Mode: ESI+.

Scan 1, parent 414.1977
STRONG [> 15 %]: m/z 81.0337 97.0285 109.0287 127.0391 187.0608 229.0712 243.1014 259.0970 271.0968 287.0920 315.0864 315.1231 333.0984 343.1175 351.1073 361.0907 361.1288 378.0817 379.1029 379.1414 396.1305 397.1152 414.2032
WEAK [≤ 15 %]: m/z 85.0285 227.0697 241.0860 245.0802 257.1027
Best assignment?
Tentative composition C16H32NO11+. A better scan would help confirm this. Some main peaks are unassigned, so the spectrum may be mixed. Retention 2.1 min.

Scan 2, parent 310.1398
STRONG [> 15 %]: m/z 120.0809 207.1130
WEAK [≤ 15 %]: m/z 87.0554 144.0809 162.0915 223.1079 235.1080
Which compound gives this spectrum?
[M+H]+ of C14H19N3O5; probably Ser-Phe-Gly, NC(CO)C(=O)NC(Cc1ccccc1)C(=O)NCC(=O)O or a near isomer. Likely class: Polypeptides. (p = 0.76). Retention 2.3 min.
Assigned peaks: m/z 87.0554 C3H7N2O+; m/z 120.0809 C8H10N+; m/z 144.0809 C10H10N+; m/z 162.0915 C10H12NO+; m/z 207.1130 C11H15N2O2+; m/z 223.1079 C11H15N2O3+ (C3H5NO2 lost); m/z 235.1080 C12H15N2O3+ (C2H5NO2 lost)
Ranked candidates for C14H19N3O5 [M+H]+: 0.76 Ser-Phe-Gly, NC(CO)C(=O)NC(Cc1ccccc1)C(=O)NCC(=O)O; 0.24 other

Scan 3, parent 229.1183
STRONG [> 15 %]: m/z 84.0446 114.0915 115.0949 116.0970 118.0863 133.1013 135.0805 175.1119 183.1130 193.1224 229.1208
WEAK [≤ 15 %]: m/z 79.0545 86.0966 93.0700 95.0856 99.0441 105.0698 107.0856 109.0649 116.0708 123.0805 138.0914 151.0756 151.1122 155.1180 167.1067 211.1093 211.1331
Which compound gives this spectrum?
Tentatively Pyroglutamylvaline, CC(C)C(NC(=O)C1CCC(=O)N1)C(=O)O or a related isomer (C10H16N2O4, [M+H]+). Likely class: Carboxylic acids and derivatives. (p = 0.53). Retention 2.5 min.
Assigned peaks: m/z 84.0446 C4H6NO+; m/z 86.0966 C5H12N+; m/z 93.0700 C7H9+; m/z 95.0856 C7H11+; m/z 99.0441 C5H7O2+; m/z 105.0698 C8H9+; m/z 107.0856 C8H11+; m/z 109.0649 C7H9O+; m/z 114.0915 C6H12NO+; m/z 116.0708 C5H10NO2+; m/z 118.0863 C5H12NO2+; m/z 135.0805 C9H11O+ (CH6N2O3 lost); m/z 138.0914 C8H12NO+ (C2H5NO3 lost); m/z 155.1180 C8H15N2O+ (C2H2O3 lost); m/z 183.1130 C9H15N2O2+ (CH2O2 lost); m/z 229.1208 C10H17N2O4+ (precursor)

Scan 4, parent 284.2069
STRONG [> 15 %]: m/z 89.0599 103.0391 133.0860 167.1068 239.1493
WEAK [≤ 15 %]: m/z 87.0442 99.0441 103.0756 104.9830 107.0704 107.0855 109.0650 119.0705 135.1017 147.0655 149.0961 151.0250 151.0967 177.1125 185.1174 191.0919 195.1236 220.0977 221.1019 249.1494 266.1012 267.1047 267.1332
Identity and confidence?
Ion C12H30NO6+, likely [M+NH4]+ of C12H26O6; structure open. (p = 0.89). Retention 2.2 min.
Assigned peaks: m/z 87.0442 C4H7O2+; m/z 89.0599 C4H9O2+; m/z 99.0441 C5H7O2+; m/z 103.0391 C4H7O3+; m/z 103.0756 C5H11O2+; m/z 107.0855 C8H11+; m/z 119.0705 C5H11O3+; m/z 133.0860 C6H13O3+; m/z 135.1017 C6H15O3+; m/z 147.0655 C6H11O4+; m/z 149.0961 C10H13O+; m/z 151.0967 C6H15O4+; m/z 167.1068 C10H15O2+; m/z 195.1236 C8H19O5+ (C4H11NO lost); m/z 239.1493 C10H23O6+ (C2H7N lost)

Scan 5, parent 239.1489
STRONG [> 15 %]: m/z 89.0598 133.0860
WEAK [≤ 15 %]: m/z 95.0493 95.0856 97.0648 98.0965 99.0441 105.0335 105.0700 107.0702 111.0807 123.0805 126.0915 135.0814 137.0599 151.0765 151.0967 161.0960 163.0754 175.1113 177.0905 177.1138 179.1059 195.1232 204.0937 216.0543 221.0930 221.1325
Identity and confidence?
[M+H]+ of C10H22O6; best candidate, uncertain: pentaethylene glycol, OCCOCCOCCOCCOCCO. Likely class: Organooxygen compounds. (p = 0.62). Retention 2.5 min.
Assigned peaks: m/z 89.0598 C4H9O2+; m/z 95.0493 C6H7O+; m/z 105.0335 C7H5O+; m/z 133.0860 C6H13O3+
Ranked candidates for C10H22O6 [M+H]+: 0.62 pentaethylene glycol, OCCOCCOCCOCCOCCO; 0.38 other

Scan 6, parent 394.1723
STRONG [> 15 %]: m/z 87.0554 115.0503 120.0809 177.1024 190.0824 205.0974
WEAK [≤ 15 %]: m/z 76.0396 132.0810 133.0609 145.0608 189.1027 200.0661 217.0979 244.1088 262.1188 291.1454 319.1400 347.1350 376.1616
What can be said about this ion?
Tentatively NCC(=O)NC(Cc1ccccc1)C(=O)NCC(=O)NCC(=O)NCC(=O)O or a related isomer (C17H23N5O6, [M+H]+). (p = 0.52). Retention 2.2 min.
Assigned peaks: m/z 76.0396 C2H6NO2+; m/z 87.0554 C3H7N2O+; m/z 115.0503 C4H7N2O2+; m/z 120.0809 C8H10N+; m/z 133.0609 C4H9N2O3+; m/z 177.1024 C10H13N2O+; m/z 189.1027 C11H13N2O+; m/z 190.0824 C6H12N3O4+; m/z 200.0661 C7H10N3O4+; m/z 205.0974 C11H13N2O2+; m/z 262.1188 C13H16N3O3+; m/z 291.1454 C14H19N4O3+; m/z 319.1400 C15H19N4O4+ (C2H5NO2 lost); m/z 376.1616 C17H22N5O5+ (H2O lost)
Ranked candidates for C17H23N5O6 [M+H]+: 0.34 NCC(=O)NC(Cc1ccccc1)C(=O)NCC(=O)NCC(=O)NCC(=O)O; 0.66 other

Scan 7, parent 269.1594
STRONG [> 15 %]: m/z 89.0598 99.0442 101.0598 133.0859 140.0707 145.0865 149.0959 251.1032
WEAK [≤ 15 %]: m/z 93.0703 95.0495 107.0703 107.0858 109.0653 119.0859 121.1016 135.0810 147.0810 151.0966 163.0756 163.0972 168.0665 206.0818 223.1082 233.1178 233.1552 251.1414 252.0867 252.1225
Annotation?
Candidate ion formulas, none certain: C11H25O7+ (score 0.47, explains 59%). By mass alone: 151.0966 C6H15O4+, 140.0707 C7H10NO2+, 135.0810 C9H11O+, 133.0859 C6H13O3+, 109.0653 C7H9O+, 107.0703 C4H11O3+, 89.0598 C4H9O2+. Commonly read as 133.0859 (polyethylene glycol unit), 89.0598 (polyethylene glycol unit), though other structures fit. Retention 2.1 min.

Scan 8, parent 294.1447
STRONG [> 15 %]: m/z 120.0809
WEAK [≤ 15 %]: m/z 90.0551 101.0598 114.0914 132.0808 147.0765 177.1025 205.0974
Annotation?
Tentatively Ala-Gly-Phe, CC(N)C(=O)NCC(=O)NC(Cc1ccccc1)C(=O)O or a related isomer (C14H19N3O4, [M+H]+). (p = 0.50). Retention 2.5 min.
Assigned peaks: m/z 90.0551 C3H8NO2+; m/z 120.0809 C8H10N+; m/z 147.0765 C5H11N2O3+; m/z 177.1025 C10H13N2O+; m/z 205.0974 C11H13N2O2+ (C3H7NO2 lost)

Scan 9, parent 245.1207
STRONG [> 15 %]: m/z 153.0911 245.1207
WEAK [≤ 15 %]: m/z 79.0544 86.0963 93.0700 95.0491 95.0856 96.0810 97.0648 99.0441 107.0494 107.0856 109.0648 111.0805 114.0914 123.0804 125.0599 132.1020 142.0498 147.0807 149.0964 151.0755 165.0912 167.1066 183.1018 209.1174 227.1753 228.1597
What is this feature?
By mass alone: 153.0911 C9H13O2+, 111.0805 C7H11O+, 109.0648 C7H9O+, 99.0441 C5H7O2+, 97.0648 C6H9O+, 95.0856 C7H11+, 95.0491 C6H7O+, 93.0700 C7H9+. Retention 2.1 min.

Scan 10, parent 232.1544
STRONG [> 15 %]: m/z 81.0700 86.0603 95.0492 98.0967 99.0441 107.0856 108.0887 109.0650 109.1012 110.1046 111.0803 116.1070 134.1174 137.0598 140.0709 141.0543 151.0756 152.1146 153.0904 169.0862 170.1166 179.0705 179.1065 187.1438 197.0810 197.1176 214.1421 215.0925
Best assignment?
Ion formula C11H22NO4+; adduct and structure open. A better scan would help confirm this. (p = 0.93). Retention 2.4 min.
Assigned peaks: m/z 81.0700 C6H9+; m/z 86.0603 C4H8NO+; m/z 95.0492 C6H7O+; m/z 98.0967 C6H12N+; m/z 99.0441 C5H7O2+; m/z 107.0856 C8H11+; m/z 109.0650 C7H9O+; m/z 109.1012 C8H13+; m/z 111.0803 C7H11O+; m/z 116.1070 C6H14NO+; m/z 134.1174 C6H16NO2+ (C5H6O2 lost); m/z 137.0598 C8H9O2+ (C3H13NO2 lost); m/z 151.0756 C9H11O2+ (C2H11NO2 lost); m/z 153.0904 C9H13O2+ (C2H9NO2 lost); m/z 169.0862 C9H13O3+ (C2H9NO lost); m/z 179.1065 C11H15O2+ (2 H2O + NH3 lost); m/z 197.1176 C11H17O3+ (H2O + NH3 lost)

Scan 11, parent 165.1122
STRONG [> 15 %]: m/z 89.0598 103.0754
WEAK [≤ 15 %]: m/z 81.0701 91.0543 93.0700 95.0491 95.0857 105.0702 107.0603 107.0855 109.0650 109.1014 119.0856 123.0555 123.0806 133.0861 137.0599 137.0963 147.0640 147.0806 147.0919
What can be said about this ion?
Tentatively Triethylene glycol monomethyl ether, COCCOCCOCCO or a related isomer (C7H16O4, [M+H]+). (p = 0.51). Retention 2.1 min.
Assigned peaks: m/z 89.0598 C4H9O2+ (C3H8O2 lost); m/z 95.0491 C6H7O+ (CH10O3 lost); m/z 103.0754 C5H11O2+ (C2H6O2 lost); m/z 133.0861 C6H13O3+ (CH4O lost)
Ranked candidates for C7H16O4 [M+H]+: 0.10 Triethylene glycol monomethyl ether, COCCOCCOCCO; 0.90 other

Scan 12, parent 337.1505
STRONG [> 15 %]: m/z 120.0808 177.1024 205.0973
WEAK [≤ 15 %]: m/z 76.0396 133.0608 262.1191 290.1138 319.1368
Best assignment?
Tentatively NCC(=O)NC(Cc1ccccc1)C(=O)NCC(=O)NCC(=O)O or a related isomer (C15H20N4O5, [M+H]+). Likely class: Polypeptides. (p = 0.68). Retention 2.2 min.
Assigned peaks: m/z 76.0396 C2H6NO2+; m/z 120.0808 C8H10N+; m/z 133.0608 C4H9N2O3+; m/z 177.1024 C10H13N2O+; m/z 205.0973 C11H13N2O2+
Ranked candidates for C15H20N4O5 [M+H]+: 0.68 NCC(=O)NC(Cc1ccccc1)C(=O)NCC(=O)NCC(=O)O; 0.32 other

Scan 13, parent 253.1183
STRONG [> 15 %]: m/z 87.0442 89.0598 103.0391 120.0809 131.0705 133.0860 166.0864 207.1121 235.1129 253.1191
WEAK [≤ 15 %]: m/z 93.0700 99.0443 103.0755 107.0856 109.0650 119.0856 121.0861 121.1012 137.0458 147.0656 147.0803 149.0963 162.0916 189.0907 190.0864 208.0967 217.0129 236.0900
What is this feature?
Tentatively Ser-phe, NC(CO)C(=O)NC(Cc1ccccc1)C(=O)O or a related isomer (C12H16N2O4, [M+H]+). Likely class: Carboxylic acids and derivatives. (p = 0.58). Retention 2.2 min.
Assigned peaks: m/z 87.0442 C4H7O2+; m/z 89.0598 C4H9O2+; m/z 93.0700 C7H9+; m/z 99.0443 C5H7O2+; m/z 103.0391 C4H7O3+; m/z 103.0755 C5H11O2+; m/z 107.0856 C8H11+; m/z 109.0650 C7H9O+; m/z 119.0856 C9H11+; m/z 120.0809 C8H10N+; m/z 131.0705 C6H11O3+; m/z 133.0860 C6H13O3+; m/z 147.0656 C6H11O4+; m/z 147.0803 C10H11O+; m/z 149.0963 C10H13O+; m/z 162.0916 C10H12NO+ (C2H5NO3 lost); m/z 166.0864 C9H12NO2+ (C3H5NO2 lost); m/z 190.0864 C11H12NO2+ (CH5NO2 lost); m/z 207.1121 C11H15N2O2+ (CH2O2 lost); m/z 208.0967 C11H14NO3+ (CH3NO lost); m/z 253.1191 C12H17N2O4+ (precursor)

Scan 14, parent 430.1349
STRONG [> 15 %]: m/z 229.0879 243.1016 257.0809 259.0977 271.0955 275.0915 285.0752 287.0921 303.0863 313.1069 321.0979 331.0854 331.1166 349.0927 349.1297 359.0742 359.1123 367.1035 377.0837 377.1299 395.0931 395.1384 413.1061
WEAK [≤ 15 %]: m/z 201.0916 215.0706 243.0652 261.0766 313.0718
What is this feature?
Ion C18H24NO11+, likely [M+NH4]+ of C18H20O11; structure open. Retention 1.9 min.

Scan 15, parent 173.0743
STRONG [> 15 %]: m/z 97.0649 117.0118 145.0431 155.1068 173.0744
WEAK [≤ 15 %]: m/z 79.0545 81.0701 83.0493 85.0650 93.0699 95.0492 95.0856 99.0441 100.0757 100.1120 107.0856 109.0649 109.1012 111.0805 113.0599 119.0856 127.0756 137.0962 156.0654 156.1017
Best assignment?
Ion C7H13N2OS+, likely [M+H]+ of C7H12N2OS; structure open. (p = 0.76). Retention 1.9 min.
Assigned peaks: m/z 83.0493 C5H7O+ (C2H6N2S lost); m/z 85.0650 C5H9O+ (C2H4N2S lost); m/z 93.0699 C7H9+ (H4N2OS lost); m/z 95.0492 C6H7O+ (CH6N2S lost); m/z 95.0856 C7H11+ (H2N2OS lost); m/z 97.0649 C6H9O+ (CH4N2S lost); m/z 109.0649 C7H9O+ (H4N2S lost); m/z 111.0805 C7H11O+ (H2N2S lost); m/z 117.0118 C3H5N2OS+ (C4H8 lost); m/z 145.0431 C5H9N2OS+ (C2H4 lost); m/z 173.0744 C7H13N2OS+ (precursor)

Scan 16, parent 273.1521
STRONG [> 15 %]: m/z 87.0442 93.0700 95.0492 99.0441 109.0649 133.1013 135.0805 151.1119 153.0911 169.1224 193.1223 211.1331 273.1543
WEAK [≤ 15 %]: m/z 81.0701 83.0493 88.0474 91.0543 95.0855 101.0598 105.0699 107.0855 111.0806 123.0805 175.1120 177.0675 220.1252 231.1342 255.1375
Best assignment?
Tentative composition C14H25O3S+. (p = 0.76). Retention 2.0 min.
Assigned peaks: m/z 81.0701 C6H9+; m/z 83.0493 C5H7O+; m/z 87.0442 C4H7O2+; m/z 91.0543 C7H7+; m/z 93.0700 C7H9+; m/z 95.0492 C6H7O+; m/z 95.0855 C7H11+; m/z 99.0441 C5H7O2+; m/z 101.0598 C5H9O2+; m/z 105.0699 C8H9+; m/z 107.0855 C8H11+; m/z 109.0649 C7H9O+; m/z 111.0806 C7H11O+; m/z 133.1013 C10H13+; m/z 135.0805 C9H11O+; m/z 151.1119 C10H15O+; m/z 153.0911 C9H13O2+; m/z 169.1224 C10H17O2+; m/z 175.1120 C12H15O+ (C2H10O2S lost); m/z 193.1223 C12H17O2+ (C2H8OS lost); m/z 211.1331 C12H19O3+ (C2H6S lost); m/z 273.1543 C14H25O3S+ (precursor)

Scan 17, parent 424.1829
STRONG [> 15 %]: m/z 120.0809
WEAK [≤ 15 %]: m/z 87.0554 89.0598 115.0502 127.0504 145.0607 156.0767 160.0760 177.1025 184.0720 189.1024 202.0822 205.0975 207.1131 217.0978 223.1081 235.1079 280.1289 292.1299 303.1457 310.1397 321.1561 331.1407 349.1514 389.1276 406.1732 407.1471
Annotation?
By mass alone: 120.0809 C8H10N+. Commonly read as 120.0809 (phenylalanine immonium), though other structures fit. Retention 2.3 min.

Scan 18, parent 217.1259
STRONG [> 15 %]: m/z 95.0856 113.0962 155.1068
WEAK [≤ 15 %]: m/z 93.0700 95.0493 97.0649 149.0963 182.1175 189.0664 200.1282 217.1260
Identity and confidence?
Candidate ion formulas, none certain: C11H21O2S+ (score 0.66, explains 85%). Under C11H21O2S+: main product ions: 155.1068 C9H15O2+, 113.0962 C7H13O+, 97.0649 C6H9O+, 95.0856 C7H11+, 95.0493 C6H7O+. Retention 2.1 min.

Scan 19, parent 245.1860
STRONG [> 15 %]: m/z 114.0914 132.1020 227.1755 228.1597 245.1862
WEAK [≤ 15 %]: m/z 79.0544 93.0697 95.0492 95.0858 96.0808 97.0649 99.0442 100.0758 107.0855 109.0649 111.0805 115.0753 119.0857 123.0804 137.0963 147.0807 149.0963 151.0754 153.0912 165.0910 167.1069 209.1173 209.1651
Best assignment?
[M+H]+ of C12H24N2O3, probably N-(6-aminohexanoyl)-6-aminohexanoic acid, NCCCCCC(=O)NCCCCCC(=O)O. Likely class: Fatty Acyls. (p = 0.72). Retention 2.2 min.
Assigned peaks: m/z 96.0808 C6H10N+; m/z 109.0649 C7H9O+; m/z 114.0914 C6H12NO+; m/z 115.0753 C6H11O2+; m/z 119.0857 C9H11+; m/z 132.1020 C6H14NO2+; m/z 153.0912 C9H13O2+ (C3H12N2O lost); m/z 227.1755 C12H23N2O2+ (H2O lost); m/z 228.1597 C12H22NO3+ (NH3 lost); m/z 245.1862 C12H25N2O3+ (precursor)
Ranked candidates for C12H24N2O3 [M+H]+: 0.72 N-(6-aminohexanoyl)-6-aminohexanoic acid, NCCCCCC(=O)NCCCCCC(=O)O; 0.28 other

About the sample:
Source given for the study: environmental samples
Mass spectrometer: Q Exactive
Study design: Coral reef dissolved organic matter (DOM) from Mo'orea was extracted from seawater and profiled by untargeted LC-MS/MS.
Setting: coral reef, Mo'orea
Method: Q Exactive LC-MS/MS, PPL extract
Material: seawater DOM (PPL extract)
Title: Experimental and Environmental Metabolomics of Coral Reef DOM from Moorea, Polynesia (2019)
